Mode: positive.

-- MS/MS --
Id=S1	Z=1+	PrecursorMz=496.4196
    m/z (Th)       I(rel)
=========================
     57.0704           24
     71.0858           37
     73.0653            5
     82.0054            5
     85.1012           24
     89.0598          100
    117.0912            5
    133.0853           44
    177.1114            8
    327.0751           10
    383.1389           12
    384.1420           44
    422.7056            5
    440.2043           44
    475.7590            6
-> Tentatively 3,6,9,12,15,18-Hexaoxadotriacontan-1-ol, CCCCCCCCCCCCCCOCCOCCOCCOCCOCCOCCO or a related isomer (C26H54O7, [M+NH4]+). Class: Organooxygen compounds. Retention 25.7 min.
Ranked candidates for C26H54O7 [M+NH4]+: 3,6,9,12,15,18-Hexaoxadotriacontan-1-ol, CCCCCCCCCCCCCCOCCOCCOCCOCCOCCOCCO (32%); other (68%)
Fragment ions: 117.0912 = C6H13O2+; 85.1012 = C6H13+; 73.0653 = C4H9O+; 71.0858 = C5H11+; 57.0704 = C4H9+

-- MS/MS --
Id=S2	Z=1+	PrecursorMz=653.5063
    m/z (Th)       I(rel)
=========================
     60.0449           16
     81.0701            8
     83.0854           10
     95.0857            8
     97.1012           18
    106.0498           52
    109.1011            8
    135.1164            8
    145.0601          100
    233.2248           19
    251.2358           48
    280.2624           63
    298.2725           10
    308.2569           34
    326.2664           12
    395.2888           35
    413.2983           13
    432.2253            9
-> Tentatively CCCCCC=CCCCCCCCC(=O)OC(CCCCCCCC)CCCCCCCC(=O)NCC(=O)NC(CO)C(=O)O or a related isomer (C37H68N2O7, [M+H]+). Retention 25.7 min.
Ranked candidates for C37H68N2O7 [M+H]+: CC(C)CCCCCCCC=CCCC(=O)OC(CCCCCCCCCCCC(C)C)CC(=O)NCC(=O)NC(CO)C(=O)O (30%); CCCCCC=CCCCCCCCC(=O)OC(CCCCCCCC)CCCCCCCC(=O)NCC(=O)NC(CO)C(=O)O (8%); other (62%)
Fragment ions: 395.2888 = C22H39N2O4+; 308.2569 = C19H34NO2+; 298.2725 = C18H36NO2+; 280.2624 = C18H34NO+; 251.2358 = C17H31O+; 145.0601 = C5H9N2O3+; 135.1164 = C10H15+; 109.1011 = C8H13+; 106.0498 = C3H8NO3+; 97.1012 = C7H13+; 95.0857 = C7H11+; 83.0854 = C6H11+; 81.0701 = C6H9+; 60.0449 = C2H6NO+

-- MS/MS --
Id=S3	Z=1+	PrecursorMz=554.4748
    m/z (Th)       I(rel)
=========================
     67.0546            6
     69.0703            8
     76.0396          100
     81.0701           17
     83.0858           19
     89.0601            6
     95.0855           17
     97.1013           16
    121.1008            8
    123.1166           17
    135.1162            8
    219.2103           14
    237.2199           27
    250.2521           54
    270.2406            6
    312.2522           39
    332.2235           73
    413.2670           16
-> Tentatively CC(C)CCCCCCCCCCCC(=O)OC(CCCCCCCCCCC(C)C)CC(=O)NCC(=O)O or a related isomer (C33H63NO5, [M+H]+). Class: Carboxylic acids and derivatives. This scan alone may not settle the call. Retention 25.7 min.
Ranked candidates for C33H63NO5 [M+H]+: Topostin B-553, CCCCCCCCCCCCCC(CC(=O)NCC(=O)O)OC(=O)CCCCCCCCCCCC(C)C (9%); CC(C)CCCCCCCCCCCC(=O)OC(CCCCCCCCCCC(C)C)CC(=O)NCC(=O)O (7%); NAGly 15:0/16:0, CCCCCCCCCCCCCCC(=O)OC(CCCCCCCC)CCCCCCC(=O)NCC(=O)O (4%); other (80%)
Fragment ions: 312.2522 = C18H34NO3+; 250.2521 = C17H32N+; 237.2199 = C16H29O+; 219.2103 = C16H27+; 135.1162 = C10H15+; 123.1166 = C9H15+; 121.1008 = C9H13+; 97.1013 = C7H13+; 95.0855 = C7H11+; 83.0858 = C6H11+; 81.0701 = C6H9+; 76.0396 = C2H6NO2+; 69.0703 = C5H9+; 67.0546 = C5H7+

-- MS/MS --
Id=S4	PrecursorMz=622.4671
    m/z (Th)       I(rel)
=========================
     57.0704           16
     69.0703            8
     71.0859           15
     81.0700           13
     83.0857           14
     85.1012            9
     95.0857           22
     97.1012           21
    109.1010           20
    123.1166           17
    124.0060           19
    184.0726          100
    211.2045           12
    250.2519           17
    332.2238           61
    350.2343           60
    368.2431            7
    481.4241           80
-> By mass alone: 123.1166 C9H15+, 109.1010 C8H13+, 97.1012 C7H13+, 95.0857 C7H11+, 85.1012 C6H13+, 83.0857 C6H11+, 81.0700 C6H9+, 71.0859 C5H11+, 69.0703 C5H9+, 57.0704 C4H9+. Retention 25.7 min.

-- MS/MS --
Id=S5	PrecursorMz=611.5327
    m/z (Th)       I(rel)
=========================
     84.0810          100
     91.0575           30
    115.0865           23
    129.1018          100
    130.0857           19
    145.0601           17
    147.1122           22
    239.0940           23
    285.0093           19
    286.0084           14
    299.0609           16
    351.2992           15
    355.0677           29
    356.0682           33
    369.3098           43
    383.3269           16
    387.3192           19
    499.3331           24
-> [M+H]+ of C36H70N2O5; probably (3-(tetradecanoyloxy)hexadecanoyl)lysine, CCCCCCCCCCCCCC(=O)OC(CCCCCCCCCCCCC)CC(=O)NC(CCCCN)C(=O)O or a near isomer. Retention 25.7 min.
Fragment ions: 383.3269 = C22H43N2O3+; 369.3098 = C21H41N2O3+; 351.2992 = C21H39N2O2+; 147.1122 = C6H15N2O2+; 145.0601 = C5H9N2O3+; 130.0857 = C6H12NO2+; 129.1018 = C6H13N2O+; 115.0865 = C5H11N2O+; 84.0810 = C5H10N+

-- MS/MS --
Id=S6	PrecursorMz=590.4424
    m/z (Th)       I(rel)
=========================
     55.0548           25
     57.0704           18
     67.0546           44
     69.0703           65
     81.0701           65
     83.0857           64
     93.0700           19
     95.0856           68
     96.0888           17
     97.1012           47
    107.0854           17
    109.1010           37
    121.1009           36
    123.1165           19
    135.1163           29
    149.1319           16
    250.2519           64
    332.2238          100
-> Likely formula C32H63NO6S ([M+H]+, ion C32H64NO6S+). Retention 25.8 min.
Fragment ions: 332.2238 = C17H34NO3S+; 250.2519 = C17H32N+; 149.1319 = C11H17+; 135.1163 = C10H15+; 123.1165 = C9H15+; 121.1009 = C9H13+; 109.1010 = C8H13+; 107.0854 = C8H11+; 97.1012 = C7H13+; 95.0856 = C7H11+; 93.0700 = C7H9+; 83.0857 = C6H11+; 81.0701 = C6H9+; 69.0703 = C5H9+; 67.0546 = C5H7+; 57.0704 = C4H9+; 55.0548 = C4H7+

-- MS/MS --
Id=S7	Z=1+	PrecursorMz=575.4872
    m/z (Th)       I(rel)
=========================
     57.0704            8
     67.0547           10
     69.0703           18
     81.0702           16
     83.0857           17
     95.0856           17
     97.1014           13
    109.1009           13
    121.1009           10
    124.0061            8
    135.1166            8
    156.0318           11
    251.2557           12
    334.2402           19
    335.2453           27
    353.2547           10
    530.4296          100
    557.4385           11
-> By mass alone: 135.1166 C10H15+, 121.1009 C9H13+, 109.1009 C8H13+, 97.1014 C7H13+, 95.0856 C7H11+, 83.0857 C6H11+, 81.0702 C6H9+, 69.0703 C5H9+, 67.0547 C5H7+, 57.0704 C4H9+. Tentative formulas, best first: C34H63N4O3+ 0.09. Retention 25.8 min.

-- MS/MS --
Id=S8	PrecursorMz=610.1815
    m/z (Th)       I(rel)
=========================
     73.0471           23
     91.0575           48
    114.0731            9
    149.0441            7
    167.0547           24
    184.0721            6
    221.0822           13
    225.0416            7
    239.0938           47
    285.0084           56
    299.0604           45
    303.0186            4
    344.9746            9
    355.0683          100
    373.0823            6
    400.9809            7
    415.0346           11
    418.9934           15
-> Reads as siloxane background ion. Retention 25.8 min.

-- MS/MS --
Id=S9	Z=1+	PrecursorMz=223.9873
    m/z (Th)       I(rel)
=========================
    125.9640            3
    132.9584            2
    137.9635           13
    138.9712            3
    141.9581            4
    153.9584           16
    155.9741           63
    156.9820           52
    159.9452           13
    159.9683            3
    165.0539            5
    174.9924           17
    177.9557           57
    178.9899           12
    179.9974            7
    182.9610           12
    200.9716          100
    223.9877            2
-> Reads as inorganic or metal-containing ion. Retention 25.8 min.

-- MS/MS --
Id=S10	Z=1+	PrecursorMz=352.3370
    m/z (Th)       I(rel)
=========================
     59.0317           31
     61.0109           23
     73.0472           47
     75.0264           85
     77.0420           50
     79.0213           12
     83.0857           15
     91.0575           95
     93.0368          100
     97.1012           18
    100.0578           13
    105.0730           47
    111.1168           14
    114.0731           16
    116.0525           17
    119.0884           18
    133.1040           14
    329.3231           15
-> By mass alone: 111.1168 C8H15+, 97.1012 C7H13+, 83.0857 C6H11+. Retention 25.9 min.

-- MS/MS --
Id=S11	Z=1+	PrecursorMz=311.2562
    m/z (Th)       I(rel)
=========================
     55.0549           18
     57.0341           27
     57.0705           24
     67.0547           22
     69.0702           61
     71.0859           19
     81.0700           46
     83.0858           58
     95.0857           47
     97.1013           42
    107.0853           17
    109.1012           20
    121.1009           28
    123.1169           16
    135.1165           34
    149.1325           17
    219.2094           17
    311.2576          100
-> Tentatively the lipid MG 16:1 (C19H36O4, [M+H-H2O]+). Retention 25.9 min.
Fragment ions: 311.2576 = precursor; 219.2094 = C16H27+; 149.1325 = C11H17+; 135.1165 = C10H15+; 123.1169 = C9H15+; 121.1009 = C9H13+; 109.1012 = C8H13+; 107.0853 = C8H11+; 97.1013 = C7H13+; 95.0857 = C7H11+; 83.0858 = C6H11+; 81.0700 = C6H9+; 71.0859 = C5H11+; 69.0702 = C5H9+; 67.0547 = C5H7+; 57.0705 = C4H9+; 57.0341 = C3H5O+; 55.0549 = C4H7+

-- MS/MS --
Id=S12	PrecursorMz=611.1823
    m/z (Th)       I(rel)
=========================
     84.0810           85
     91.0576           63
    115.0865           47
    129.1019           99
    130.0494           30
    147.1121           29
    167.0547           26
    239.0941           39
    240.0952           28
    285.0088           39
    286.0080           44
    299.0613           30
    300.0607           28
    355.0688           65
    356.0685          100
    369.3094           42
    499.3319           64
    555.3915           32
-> By mass alone: 147.1121 C6H15N2O2+, 130.0494 C5H8NO3+, 129.1019 C6H13N2O+, 115.0865 C5H11N2O+, 84.0810 C5H10N+. Possible markers: 84.0810 (lysine or pipecolate immonium). Retention 25.9 min.

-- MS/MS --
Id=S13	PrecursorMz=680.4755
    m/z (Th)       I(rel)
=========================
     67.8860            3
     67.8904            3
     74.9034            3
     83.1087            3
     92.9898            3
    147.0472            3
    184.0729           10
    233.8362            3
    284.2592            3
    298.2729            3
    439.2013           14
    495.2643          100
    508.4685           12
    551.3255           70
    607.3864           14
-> [M+NH4]+ of C42H63O4P; best candidate, uncertain: Tris(2,4-di-tert-butylphenyl)phosphate, CC(C)(C)c1ccc(OP(=O)(Oc2ccc(C(C)(C)C)cc2C(C)(C)C)Oc2ccc(C(C)(C)C)cc2C(C)(C)C)c(C(C)(C)C)c1. Retention 26.0 min.
Ranked candidates for C42H63O4P [M+NH4]+: Tris(2,4-di-tert-butylphenyl)phosphate, CC(C)(C)c1ccc(OP(=O)(Oc2ccc(C(C)(C)C)cc2C(C)(C)C)Oc2ccc(C(C)(C)C)cc2C(C)(C)C)c(C(C)(C)C)c1 (62%); other (38%)
Fragment ions: 551.3255 = C34H48O4P+; 495.2643 = C30H40O4P+; 439.2013 = C26H32O4P+; 184.0729 = C5H15NO4P+

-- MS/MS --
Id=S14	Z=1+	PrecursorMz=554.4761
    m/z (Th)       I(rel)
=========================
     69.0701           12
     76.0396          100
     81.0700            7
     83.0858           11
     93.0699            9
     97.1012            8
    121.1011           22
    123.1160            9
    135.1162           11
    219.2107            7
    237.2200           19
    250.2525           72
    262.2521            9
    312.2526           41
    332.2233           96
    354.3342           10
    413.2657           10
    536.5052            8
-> Likely formula C33H63NO5 ([M+H]+, ion C33H64NO5+). This scan alone may not settle the call. Retention 26.0 min.
Ranked candidates for C33H63NO5 [M+H]+: Topostin B-553, CCCCCCCCCCCCCC(CC(=O)NCC(=O)O)OC(=O)CCCCCCCCCCCC(C)C (11%); CC(C)CCCCCCCCCCCC(=O)OC(CCCCCCCCCCC(C)C)CC(=O)NCC(=O)O (9%); other (80%)
Fragment ions: 312.2526 = C18H34NO3+; 262.2521 = C18H32N+; 250.2525 = C17H32N+; 237.2200 = C16H29O+; 219.2107 = C16H27+; 135.1162 = C10H15+; 123.1160 = C9H15+; 121.1011 = C9H13+; 97.1012 = C7H13+; 93.0699 = C7H9+; 83.0858 = C6H11+; 81.0700 = C6H9+; 76.0396 = C2H6NO2+; 69.0701 = C5H9+

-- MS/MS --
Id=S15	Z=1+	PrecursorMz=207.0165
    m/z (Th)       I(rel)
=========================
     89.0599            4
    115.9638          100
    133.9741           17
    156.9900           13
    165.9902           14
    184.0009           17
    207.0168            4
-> Reads as inorganic or metal-containing ion. Retention 26.1 min.

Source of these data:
Organism or sample type: Arcticibacterium luteifluviistationis
MS platform: Q Exactive Plus
Preparation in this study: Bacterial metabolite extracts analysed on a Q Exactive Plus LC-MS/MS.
Setting: Wadden Sea isolate
Material: bacterial metabolite extract
Data set: microbeMASST submission MPI Bremen
Keywords: Bacteria, Metabolite extract
